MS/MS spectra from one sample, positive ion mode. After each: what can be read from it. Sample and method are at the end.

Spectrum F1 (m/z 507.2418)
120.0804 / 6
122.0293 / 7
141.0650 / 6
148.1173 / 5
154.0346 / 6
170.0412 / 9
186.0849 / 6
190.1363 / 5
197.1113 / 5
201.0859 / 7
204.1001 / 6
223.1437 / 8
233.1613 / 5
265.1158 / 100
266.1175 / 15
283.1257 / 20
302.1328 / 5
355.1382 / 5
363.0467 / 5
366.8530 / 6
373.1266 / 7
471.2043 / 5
Best ion formula, uncertain: C22H36N4NaO8+. Another ion of the same compound would help confirm this. Confidence 0.87. Observed at 2.4 min.
Peak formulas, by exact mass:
- 120.0804 = C8H10N+
- 141.0650 = C6H9N2O2+
- 154.0346 = C3H8NO6+
- 186.0849 = C5H13N3NaO3+
- 204.1001 = C10H15NNaO2+
- 223.1437 = C12H19N2O2+
- 233.1613 = C9H21N4O3+
- 265.1158 = C11H18N2NaO4+
- 302.1328 = C10H21N3NaO6+
- 355.1382 = C17H23O8+
- 373.1266 = C18H22NaO7+

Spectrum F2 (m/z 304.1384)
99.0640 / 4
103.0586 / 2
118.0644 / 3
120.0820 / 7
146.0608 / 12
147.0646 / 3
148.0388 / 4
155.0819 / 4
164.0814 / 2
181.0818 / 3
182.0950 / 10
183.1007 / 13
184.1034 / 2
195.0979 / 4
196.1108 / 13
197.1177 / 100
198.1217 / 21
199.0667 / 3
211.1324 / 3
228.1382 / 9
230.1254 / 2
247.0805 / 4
Ranked ion formulas (unconfirmed): C13H22NO7+ (score 0.20, explains 31%). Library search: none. Observed at 3.7 min.

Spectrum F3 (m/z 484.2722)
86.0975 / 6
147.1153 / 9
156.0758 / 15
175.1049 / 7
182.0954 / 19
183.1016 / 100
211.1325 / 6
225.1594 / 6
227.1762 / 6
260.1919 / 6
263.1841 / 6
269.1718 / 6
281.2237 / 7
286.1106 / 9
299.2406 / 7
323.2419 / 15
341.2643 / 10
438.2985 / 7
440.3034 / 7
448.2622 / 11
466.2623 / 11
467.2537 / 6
[M+H-H2O]+ of C25H43NO7S; a weak lead is CC(CC(=O)NCCS(=O)(=O)O)C1CCC2C3C(O)CC4CC(O)CCC4(C)C3CC(O)C12C or something close to it. Another ion of the same compound would help confirm this. Confidence 0.55. Observed at 3.7 min.
Peak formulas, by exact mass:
- 183.1016 = C10H15O3+
- 211.1325 = C12H19O3+
- 286.1106 = C13H20NO4S+
- 299.2406 = C18H35OS+
- 323.2419 = C16H35O6+
- 466.2623 = C25H40NO5S+

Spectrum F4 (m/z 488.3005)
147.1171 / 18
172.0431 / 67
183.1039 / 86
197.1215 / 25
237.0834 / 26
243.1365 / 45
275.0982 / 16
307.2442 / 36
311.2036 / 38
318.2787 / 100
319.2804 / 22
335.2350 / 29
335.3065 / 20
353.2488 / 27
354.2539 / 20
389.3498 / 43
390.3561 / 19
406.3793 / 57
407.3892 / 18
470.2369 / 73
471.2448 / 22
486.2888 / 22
Small ions: 147.1171 C11H15+. Formula: undetermined. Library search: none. Observed at 4.4 min.

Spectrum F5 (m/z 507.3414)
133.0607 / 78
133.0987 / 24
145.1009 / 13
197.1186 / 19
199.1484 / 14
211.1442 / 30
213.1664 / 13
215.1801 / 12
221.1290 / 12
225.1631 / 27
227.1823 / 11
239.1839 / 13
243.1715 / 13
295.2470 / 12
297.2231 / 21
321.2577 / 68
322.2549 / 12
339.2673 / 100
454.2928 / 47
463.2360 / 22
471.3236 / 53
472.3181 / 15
Likely Asn-DCA, CC(CCC(=O)NC(CC(N)=O)C(=O)O)C1CCC2C3CCC4CC(O)CCC4(C)C3CC(O)C12C or a close isomer (C28H46N2O6, [M+H]+). Class: Steroids and steroid derivatives. Confidence 0.76. Observed at 5.1 min.
Peak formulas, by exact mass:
- 133.0607 = C4H9N2O3+
- 145.1009 = C11H13+
- 199.1484 = C15H19+
- 211.1442 = C11H19N2O2+
- 215.1801 = C16H23+
- 221.1290 = C12H17N2O2+
- 225.1631 = C17H21+
- 339.2673 = C24H35O+
- 471.3236 = C28H43N2O4+
Chance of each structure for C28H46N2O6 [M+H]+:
- Asn-DCA, CC(CCC(=O)NC(CC(N)=O)C(=O)O)C1CCC2C3CCC4CC(O)CCC4(C)C3CC(O)C12C, p=0.15
- Asn-UDCA, CC(CCC(=O)NC(CC(N)=O)C(=O)O)C1CCC2C3C(O)CC4CC(O)CCC4(C)C3CCC12C, p=0.05
- other, p=0.80

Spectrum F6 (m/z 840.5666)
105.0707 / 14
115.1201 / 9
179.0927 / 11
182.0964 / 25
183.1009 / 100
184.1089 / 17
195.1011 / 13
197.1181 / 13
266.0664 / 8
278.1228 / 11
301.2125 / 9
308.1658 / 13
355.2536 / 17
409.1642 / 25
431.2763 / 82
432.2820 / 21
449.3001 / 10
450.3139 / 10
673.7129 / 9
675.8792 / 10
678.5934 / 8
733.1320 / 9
Best ion formula, uncertain: C48H80NaO10+. What was isolated is the M+1 isotope of that ion. Confidence 0.70. Observed at 5.3 min.

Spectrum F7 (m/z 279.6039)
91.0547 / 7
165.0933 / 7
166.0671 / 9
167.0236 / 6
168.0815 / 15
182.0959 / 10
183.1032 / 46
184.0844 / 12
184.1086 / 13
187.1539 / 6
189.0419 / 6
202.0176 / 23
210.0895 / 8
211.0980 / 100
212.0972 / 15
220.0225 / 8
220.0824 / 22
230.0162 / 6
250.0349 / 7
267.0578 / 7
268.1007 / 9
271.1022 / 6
Formula: undetermined. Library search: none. Observed at 5.8 min.

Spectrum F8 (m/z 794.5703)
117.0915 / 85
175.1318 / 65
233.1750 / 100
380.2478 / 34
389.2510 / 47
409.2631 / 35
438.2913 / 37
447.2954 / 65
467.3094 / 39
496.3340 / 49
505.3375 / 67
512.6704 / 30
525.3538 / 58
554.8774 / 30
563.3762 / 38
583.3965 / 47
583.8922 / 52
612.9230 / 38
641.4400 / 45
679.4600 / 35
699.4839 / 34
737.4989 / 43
Small ions: 117.0915 C6H13O2+. Formula: undetermined. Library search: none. Observed at 9.6 min.

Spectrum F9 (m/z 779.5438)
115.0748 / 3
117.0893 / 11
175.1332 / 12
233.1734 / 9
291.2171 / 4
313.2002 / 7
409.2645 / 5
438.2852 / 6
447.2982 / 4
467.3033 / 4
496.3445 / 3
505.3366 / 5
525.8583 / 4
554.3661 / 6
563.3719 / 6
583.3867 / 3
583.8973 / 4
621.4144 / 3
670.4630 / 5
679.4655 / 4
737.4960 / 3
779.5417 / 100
Losses from the precursor: C3H6 to 737.4960. Formula: undetermined. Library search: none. Observed at 10.0 min.

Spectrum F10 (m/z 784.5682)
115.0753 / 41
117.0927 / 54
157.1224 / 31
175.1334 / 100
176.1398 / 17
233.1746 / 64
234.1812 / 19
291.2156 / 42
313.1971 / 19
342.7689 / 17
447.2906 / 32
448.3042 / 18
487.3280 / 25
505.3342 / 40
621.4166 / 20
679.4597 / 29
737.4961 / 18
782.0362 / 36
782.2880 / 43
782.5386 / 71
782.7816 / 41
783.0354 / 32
Small ions: 157.1224 C9H17O2+, 115.0753 C6H11O2+. Formula: undetermined. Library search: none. Observed at 10.1 min.

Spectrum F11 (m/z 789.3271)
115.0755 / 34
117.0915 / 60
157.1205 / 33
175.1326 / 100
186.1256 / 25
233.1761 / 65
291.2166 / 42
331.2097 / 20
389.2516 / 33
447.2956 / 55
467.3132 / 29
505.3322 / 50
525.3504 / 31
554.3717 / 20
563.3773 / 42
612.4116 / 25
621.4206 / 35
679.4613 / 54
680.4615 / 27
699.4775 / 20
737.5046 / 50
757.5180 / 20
Small ions: 117.0915 C6H13O2+, 115.0755 C6H11O2+. Formula: undetermined. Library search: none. Observed at 10.4 min.

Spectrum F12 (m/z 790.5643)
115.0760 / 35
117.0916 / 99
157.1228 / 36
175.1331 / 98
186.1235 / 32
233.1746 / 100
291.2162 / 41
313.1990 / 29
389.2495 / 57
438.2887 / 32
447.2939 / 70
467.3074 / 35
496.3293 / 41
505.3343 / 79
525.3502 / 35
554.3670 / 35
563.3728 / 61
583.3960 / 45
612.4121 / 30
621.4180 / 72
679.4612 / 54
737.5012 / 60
Small ions: 157.1228 C9H17O2+, 117.0916 C6H13O2+, 115.0760 C6H11O2+. Formula: undetermined. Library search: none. Observed at 10.4 min.

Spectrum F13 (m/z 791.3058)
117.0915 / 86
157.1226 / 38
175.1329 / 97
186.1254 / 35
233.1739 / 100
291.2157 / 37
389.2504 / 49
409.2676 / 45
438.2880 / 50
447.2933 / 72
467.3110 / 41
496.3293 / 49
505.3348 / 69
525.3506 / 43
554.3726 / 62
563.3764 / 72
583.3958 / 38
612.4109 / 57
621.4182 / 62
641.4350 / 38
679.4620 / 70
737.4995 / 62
Small ions: 157.1226 C9H17O2+, 117.0915 C6H13O2+. Formula: undetermined. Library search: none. Observed at 10.5 min.

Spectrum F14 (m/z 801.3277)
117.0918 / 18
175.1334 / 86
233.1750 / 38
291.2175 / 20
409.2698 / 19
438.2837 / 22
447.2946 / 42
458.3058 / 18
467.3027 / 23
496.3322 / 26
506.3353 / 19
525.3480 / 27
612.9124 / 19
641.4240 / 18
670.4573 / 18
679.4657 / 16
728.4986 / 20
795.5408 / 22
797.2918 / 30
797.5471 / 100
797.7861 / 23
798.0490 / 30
Formula: undetermined. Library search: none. Observed at 10.7 min.

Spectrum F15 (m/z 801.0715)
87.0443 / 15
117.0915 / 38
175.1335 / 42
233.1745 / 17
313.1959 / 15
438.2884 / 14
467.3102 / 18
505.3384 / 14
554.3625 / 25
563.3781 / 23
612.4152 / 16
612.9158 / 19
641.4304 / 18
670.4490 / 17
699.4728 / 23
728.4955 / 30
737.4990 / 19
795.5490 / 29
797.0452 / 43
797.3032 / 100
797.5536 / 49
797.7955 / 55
Small ions: 117.0915 C6H13O2+, 87.0443 C4H7O2+. Formula: undetermined. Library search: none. Observed at 10.7 min.

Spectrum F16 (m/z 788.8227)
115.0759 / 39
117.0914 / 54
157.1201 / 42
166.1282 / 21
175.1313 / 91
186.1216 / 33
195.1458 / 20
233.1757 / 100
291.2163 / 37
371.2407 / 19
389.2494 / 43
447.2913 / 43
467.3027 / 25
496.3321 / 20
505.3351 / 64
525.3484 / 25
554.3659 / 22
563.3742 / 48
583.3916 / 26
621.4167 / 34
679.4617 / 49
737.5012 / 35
Small ions: 117.0914 C6H13O2+, 115.0759 C6H11O2+. Formula: undetermined. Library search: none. Observed at 11.0 min.

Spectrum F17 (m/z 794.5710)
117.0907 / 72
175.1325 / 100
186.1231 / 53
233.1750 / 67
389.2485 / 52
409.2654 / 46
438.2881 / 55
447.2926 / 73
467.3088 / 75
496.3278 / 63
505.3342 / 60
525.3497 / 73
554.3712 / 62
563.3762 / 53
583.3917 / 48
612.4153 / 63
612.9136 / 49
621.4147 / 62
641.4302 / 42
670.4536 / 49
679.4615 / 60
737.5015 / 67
Formula: undetermined. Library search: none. Observed at 11.2 min.

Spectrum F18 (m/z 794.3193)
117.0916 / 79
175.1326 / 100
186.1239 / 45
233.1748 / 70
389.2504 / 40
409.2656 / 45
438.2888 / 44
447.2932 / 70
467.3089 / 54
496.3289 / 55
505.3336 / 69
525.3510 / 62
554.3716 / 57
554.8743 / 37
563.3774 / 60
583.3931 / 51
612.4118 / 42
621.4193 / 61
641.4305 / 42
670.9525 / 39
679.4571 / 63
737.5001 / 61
Small ions: 117.0916 C6H13O2+. Formula: undetermined. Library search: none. Observed at 11.2 min.

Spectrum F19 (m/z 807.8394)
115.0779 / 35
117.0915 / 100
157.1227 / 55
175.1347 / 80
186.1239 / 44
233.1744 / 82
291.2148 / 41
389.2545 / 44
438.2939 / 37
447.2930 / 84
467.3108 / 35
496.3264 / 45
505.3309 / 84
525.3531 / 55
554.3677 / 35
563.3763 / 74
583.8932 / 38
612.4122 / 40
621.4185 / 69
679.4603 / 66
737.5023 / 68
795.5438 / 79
Small ions: 157.1227 C9H17O2+, 117.0915 C6H13O2+. Formula: undetermined. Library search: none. Observed at 11.2 min.

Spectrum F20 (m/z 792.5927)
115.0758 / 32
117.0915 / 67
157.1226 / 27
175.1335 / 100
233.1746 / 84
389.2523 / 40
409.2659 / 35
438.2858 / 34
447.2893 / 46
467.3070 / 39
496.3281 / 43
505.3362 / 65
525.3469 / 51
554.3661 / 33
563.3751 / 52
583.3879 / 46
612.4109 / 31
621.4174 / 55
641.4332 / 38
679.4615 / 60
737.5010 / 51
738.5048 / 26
Small ions: 157.1226 C9H17O2+, 117.0915 C6H13O2+, 115.0758 C6H11O2+. Formula: undetermined. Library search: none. Observed at 11.2 min.

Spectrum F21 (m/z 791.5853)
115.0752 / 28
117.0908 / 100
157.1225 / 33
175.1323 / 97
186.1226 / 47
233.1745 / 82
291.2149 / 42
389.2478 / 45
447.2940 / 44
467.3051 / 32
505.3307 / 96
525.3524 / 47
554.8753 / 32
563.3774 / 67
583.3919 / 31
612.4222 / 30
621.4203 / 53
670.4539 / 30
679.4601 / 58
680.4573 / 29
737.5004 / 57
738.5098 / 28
Small ions: 157.1225 C9H17O2+, 117.0908 C6H13O2+, 115.0752 C6H11O2+. Formula: undetermined. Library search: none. Observed at 11.5 min.

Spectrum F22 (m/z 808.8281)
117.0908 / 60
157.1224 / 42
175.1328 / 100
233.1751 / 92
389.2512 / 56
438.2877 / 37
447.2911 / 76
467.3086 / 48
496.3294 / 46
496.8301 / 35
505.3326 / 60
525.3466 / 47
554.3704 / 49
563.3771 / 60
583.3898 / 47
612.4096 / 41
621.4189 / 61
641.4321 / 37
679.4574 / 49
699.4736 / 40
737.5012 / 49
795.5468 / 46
Small ions: 157.1224 C9H17O2+, 117.0908 C6H13O2+. Formula: undetermined. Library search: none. Observed at 11.6 min.

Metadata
Sample origin: Mus musculus
Instrument: impact
Material: caecum tissue
Method: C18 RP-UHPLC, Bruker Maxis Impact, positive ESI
Health: healthy
Extract: methanol-water (1:1)
Dataset: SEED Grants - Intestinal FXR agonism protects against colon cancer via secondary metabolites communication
Keywords: SEED Grants, Mouse, GNPS, Metabolomics
Accession: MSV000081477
